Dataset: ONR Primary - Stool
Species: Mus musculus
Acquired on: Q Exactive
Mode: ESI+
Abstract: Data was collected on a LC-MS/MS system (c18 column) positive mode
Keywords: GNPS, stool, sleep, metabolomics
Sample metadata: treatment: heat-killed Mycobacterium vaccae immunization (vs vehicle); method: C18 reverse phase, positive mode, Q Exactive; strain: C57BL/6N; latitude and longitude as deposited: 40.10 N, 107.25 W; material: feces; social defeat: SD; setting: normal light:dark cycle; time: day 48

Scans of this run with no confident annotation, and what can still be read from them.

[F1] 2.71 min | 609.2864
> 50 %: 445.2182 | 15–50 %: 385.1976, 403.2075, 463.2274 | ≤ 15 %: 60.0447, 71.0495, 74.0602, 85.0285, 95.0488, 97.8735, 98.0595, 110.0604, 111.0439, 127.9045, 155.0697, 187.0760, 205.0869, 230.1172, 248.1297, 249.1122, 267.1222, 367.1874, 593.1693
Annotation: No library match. Candidate ion formulas, none certain: C26H45N2O14+, score 0.46. Fragments with one fitting formula: 111.0439 C6H7O2+, 74.0602 C3H8NO+, 71.0495 C4H7O+.

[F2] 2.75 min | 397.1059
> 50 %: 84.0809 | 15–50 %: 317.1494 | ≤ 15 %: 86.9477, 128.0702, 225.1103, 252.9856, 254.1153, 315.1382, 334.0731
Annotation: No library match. No confident formula. Mass differences fit SO3 to 317.1494. Fragments with one fitting formula: 84.0809 C5H10N+. Often a marker: 84.0809 (lysine or pipecolate immonium); isomers are possible.

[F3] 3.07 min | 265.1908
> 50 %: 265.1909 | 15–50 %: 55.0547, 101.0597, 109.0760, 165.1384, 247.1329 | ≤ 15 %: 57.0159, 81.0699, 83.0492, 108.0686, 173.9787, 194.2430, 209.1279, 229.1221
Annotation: Ion formula probably C15H25N2O2+.

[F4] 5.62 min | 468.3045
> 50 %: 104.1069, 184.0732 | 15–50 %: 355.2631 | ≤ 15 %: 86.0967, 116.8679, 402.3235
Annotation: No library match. No confident formula. Fragments with one fitting formula: 104.1069 C5H14NO+, 86.0967 C5H12N+. Often a marker: 104.1069 (choline); isomers are possible.
